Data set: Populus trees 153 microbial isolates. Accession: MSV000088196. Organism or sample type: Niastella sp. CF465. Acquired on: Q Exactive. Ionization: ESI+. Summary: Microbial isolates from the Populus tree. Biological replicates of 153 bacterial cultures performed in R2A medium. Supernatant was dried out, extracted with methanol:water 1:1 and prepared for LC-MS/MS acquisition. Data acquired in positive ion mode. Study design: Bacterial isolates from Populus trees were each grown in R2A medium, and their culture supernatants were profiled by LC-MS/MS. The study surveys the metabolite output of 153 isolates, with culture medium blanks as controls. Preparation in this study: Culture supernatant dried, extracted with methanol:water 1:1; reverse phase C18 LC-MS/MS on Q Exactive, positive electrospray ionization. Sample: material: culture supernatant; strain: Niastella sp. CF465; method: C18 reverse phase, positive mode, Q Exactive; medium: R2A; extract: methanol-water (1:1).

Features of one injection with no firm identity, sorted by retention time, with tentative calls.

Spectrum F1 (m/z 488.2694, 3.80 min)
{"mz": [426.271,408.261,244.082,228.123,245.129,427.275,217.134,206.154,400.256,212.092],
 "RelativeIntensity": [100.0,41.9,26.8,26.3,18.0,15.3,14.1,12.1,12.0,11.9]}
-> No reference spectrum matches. No formula scored well.

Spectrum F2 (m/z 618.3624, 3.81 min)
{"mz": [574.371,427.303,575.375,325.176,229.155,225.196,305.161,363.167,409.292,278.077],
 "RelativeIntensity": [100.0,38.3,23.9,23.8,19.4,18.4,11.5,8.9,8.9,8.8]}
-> Tentative composition C30H48N7O7+. Estimated probability 0.82.
Peak assignments: 225.196 C13H25N2O+; 229.155 C11H21N2O3+; 278.077 C12H12N3O5+; 305.161 C15H21N4O3+; 325.176 C16H25N2O5+; 363.167 C17H23N4O5+; 427.303 C20H39N6O4+; 574.371 C29H48N7O5+ (CO2 lost)

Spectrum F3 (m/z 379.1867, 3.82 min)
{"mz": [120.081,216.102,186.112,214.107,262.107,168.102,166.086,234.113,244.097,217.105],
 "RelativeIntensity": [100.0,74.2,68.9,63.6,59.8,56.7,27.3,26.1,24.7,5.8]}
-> C19H27N2O6+; most likely C19H26N2O6 as [M+H]+. No structure assigned. Class: Carboxylic acids and derivatives. Estimated probability 0.86.
Peak assignments: 166.086 C9H12NO2+; 168.102 C9H14NO2+; 186.112 C9H16NO3+; 214.107 C10H16NO4+; 216.102 C13H14NO2+; 234.113 C13H16NO3+; 244.097 C14H14NO3+; 262.107 C14H16NO4+
